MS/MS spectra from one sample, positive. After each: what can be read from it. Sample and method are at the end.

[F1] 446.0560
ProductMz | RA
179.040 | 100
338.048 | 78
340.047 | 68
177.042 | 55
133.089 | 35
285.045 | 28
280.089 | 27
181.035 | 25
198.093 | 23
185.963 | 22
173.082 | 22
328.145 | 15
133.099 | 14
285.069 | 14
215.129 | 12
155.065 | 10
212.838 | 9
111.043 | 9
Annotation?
Candidate ion formulas, none certain: C15H21NNaO9S2+ (score 0.10, explains 87%). RT = 21 s

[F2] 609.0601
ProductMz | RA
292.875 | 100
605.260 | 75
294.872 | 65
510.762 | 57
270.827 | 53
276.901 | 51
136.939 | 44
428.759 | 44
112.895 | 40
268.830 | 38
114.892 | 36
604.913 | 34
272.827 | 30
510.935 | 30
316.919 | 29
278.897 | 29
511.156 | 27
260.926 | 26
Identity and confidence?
Reads as inorganic or metal-containing ion. RT = 22 s

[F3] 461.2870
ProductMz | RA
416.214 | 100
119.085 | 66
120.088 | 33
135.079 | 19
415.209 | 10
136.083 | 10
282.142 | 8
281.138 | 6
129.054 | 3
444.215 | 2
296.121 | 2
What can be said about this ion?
Candidate ion formulas, none certain: C22H41N2O8+ (score 0.08, explains 77%). RT = 37 s

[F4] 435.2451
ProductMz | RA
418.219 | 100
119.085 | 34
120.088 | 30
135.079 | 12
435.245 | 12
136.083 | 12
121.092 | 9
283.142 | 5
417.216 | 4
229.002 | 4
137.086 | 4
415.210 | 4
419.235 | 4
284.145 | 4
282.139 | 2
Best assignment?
Losses from the precursor: NH3 to 418.219. Candidate ion formulas, none certain: C18H35N4O8+ (score 0.41, explains 77%); C21H36N2NaO6+ (score 0.18, explains 77%); C23H35N2O6+ (score 0.13, explains 77%). RT = 42 s

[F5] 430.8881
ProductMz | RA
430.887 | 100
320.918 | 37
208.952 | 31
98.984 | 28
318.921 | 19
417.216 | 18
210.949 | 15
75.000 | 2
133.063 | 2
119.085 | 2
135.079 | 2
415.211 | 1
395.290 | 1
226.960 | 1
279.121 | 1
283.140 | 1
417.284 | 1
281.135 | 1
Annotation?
Reads as inorganic or metal-containing ion. RT = 47 s

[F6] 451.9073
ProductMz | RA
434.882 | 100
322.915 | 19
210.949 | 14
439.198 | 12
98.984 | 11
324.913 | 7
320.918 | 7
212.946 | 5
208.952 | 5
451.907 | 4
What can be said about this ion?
Reads as inorganic or metal-containing ion. RT = 48 s

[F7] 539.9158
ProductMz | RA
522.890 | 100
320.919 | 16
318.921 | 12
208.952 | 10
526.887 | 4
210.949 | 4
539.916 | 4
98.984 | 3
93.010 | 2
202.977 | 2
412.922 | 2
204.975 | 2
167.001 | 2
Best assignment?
Reads as inorganic or metal-containing ion. RT = 61 s

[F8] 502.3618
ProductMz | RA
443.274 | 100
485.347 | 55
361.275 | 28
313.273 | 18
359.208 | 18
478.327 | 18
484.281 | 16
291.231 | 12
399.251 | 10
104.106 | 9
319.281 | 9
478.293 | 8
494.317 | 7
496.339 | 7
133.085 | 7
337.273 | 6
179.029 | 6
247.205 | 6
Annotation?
Ion formula probably C27H53NO5P+. May be an in-source fragment. RT = 93 s

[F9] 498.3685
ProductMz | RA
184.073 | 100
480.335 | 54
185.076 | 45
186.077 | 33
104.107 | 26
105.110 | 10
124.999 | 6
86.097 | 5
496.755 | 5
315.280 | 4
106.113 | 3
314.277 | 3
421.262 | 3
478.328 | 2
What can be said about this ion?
Small ions: 104.107 C5H14NO+, 86.097 C5H12N+. Commonly read as 104.107 (choline), though other structures fit. RT = 97 s

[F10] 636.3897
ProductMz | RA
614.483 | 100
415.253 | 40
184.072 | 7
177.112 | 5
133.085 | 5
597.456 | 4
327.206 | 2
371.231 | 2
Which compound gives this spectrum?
Ion formula probably C31H59NO10P+. A better scan would help confirm this. RT = 114 s

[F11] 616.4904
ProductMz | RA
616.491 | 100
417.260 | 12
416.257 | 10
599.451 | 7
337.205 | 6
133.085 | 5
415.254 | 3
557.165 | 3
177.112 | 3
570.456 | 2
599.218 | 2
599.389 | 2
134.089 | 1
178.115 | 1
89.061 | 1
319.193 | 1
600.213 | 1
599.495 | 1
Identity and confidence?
Ion formula probably C31H68NO10+. What was isolated is the M+2 isotope of that ion. RT = 117 s

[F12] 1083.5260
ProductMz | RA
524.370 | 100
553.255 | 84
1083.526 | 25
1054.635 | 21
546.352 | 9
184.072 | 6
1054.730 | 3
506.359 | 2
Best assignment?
Ion formula probably C66H76NaO12+. This ion alone may not settle the call. Much of the strong signal is not assigned to this ion. RT = 135 s

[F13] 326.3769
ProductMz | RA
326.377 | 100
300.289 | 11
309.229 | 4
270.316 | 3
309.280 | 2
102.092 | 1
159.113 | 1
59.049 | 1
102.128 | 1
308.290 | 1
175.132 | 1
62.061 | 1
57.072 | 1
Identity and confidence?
Losses from the precursor: C4H8 to 270.316. Small ions: 102.128 C6H16N+, 62.061 C2H8NO+, 59.049 C3H7O+. RT = 149 s

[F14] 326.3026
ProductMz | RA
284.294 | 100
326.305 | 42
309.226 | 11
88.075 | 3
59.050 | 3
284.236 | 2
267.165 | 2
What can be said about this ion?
Losses from the precursor: C2H2O to 284.294. Candidate ion formulas, none certain: C20H40NO2+ (score 0.34, explains 63%). RT = 184 s

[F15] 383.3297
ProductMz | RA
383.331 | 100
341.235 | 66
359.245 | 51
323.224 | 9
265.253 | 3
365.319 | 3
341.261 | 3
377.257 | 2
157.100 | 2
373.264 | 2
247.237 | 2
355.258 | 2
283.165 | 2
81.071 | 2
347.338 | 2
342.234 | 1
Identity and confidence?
Ion formula probably C27H43O+. This spectrum alone may not be enough to confirm it. Much of the strong signal is not assigned to this ion. RT = 187 s

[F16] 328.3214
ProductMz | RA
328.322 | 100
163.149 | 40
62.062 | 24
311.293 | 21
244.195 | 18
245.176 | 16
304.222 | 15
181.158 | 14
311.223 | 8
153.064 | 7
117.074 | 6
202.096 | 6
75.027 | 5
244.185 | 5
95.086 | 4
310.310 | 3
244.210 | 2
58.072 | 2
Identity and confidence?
Losses from the precursor: NH3 to 311.293. Assigned ions: 311.293 C20H39O2+, 95.086 C7H11+. Ion formula probably C20H42NO2+. RT = 199 s

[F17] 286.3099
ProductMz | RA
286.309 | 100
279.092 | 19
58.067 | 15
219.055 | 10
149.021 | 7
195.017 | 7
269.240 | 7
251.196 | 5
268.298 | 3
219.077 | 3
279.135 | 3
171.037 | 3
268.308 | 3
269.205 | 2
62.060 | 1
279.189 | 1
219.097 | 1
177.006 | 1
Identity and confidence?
Losses from the precursor: H2O to 268.298. Ion formula probably C18H40NO+. A better scan would help confirm this. RT = 207 s

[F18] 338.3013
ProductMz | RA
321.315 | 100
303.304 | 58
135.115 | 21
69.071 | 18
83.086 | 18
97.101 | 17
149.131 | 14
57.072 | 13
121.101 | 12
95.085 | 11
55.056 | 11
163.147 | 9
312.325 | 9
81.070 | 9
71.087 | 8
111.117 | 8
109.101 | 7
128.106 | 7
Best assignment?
Small ions: 111.117 C8H15+, 109.101 C8H13+, 97.101 C7H13+, 95.085 C7H11+, 83.086 C6H11+, 81.070 C6H9+, 71.087 C5H11+, 69.071 C5H9+. RT = 270 s

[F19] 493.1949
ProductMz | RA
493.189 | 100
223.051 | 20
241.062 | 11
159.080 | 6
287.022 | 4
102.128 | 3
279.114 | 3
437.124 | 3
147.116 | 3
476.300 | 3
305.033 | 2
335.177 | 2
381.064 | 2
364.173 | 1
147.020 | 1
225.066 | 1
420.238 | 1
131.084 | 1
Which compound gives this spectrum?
Main product ions: 437.124 C21H27O6P2+, 287.022 C11H13O5P2+, 159.080 C11H11O+, 147.116 C11H15+. C25H35O6P2+; most likely C25H34O6P2 as [M+H]+. No structure assigned. RT = 278 s.
Structure candidates for C25H34O6P2 [M+H]+, most likely first: CC(C)(C)c1ccccc1OP1OCC2(CO1)COP(Oc1ccccc1C(C)(C)C)OC2 (23%); CC(C)(C)c1ccc(OP2OCC3(COP(Oc4ccccc4)OC3)CO2)c(C(C)(C)C)c1 (in silico) (13%); none of these (64%)

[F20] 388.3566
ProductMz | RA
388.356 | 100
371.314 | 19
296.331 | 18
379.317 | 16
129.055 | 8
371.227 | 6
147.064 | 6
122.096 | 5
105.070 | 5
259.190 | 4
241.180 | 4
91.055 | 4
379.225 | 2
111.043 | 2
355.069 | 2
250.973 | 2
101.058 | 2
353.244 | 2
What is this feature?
Small ions: 105.070 C8H9+, 91.055 C7H7+. Commonly read as 91.055 (benzyl or tropylium), though other structures fit. RT = 296 s

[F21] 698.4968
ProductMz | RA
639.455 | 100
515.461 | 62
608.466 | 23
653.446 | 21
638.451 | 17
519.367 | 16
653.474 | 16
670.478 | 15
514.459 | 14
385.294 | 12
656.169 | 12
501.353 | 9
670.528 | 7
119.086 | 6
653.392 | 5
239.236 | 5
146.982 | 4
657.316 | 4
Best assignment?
Losses from the precursor: CH3NO to 653.474. Small ions: 119.086 C9H11+. RT = 312 s

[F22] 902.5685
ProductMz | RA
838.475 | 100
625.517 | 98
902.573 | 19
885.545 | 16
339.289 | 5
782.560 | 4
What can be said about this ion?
Losses from the precursor: NH3 to 885.545. Fragments: 885.545 C47H82O13P+, 339.289 C21H39O3+. Ion formula C47H85NO13P+; adduct and structure open. RT = 322 s

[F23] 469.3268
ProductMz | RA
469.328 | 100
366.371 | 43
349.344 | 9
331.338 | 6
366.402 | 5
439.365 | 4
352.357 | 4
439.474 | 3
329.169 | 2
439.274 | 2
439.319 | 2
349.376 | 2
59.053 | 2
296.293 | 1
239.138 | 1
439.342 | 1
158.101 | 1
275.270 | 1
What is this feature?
Ion formula probably C28H46NaO4+. This ion alone may not settle the call. RT = 326 s

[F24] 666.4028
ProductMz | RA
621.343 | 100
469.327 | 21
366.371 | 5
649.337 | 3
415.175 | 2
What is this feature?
Losses from the precursor: C2H7N to 621.343. Candidate ion formulas, none certain: C39H56NO8+ (score 0.12, explains 75%). RT = 326 s

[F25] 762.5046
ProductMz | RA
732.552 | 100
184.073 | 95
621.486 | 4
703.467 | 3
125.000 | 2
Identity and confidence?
Ion formula probably C43H73NO8P+. RT = 367 s

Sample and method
Organism: Mus musculus
Study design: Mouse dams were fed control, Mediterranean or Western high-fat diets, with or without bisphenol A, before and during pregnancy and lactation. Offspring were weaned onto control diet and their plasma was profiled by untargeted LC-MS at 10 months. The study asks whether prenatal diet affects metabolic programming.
Treatment: maternal Mediterranean diet plus BPA
Material: plasma
Time: 10 months
Project: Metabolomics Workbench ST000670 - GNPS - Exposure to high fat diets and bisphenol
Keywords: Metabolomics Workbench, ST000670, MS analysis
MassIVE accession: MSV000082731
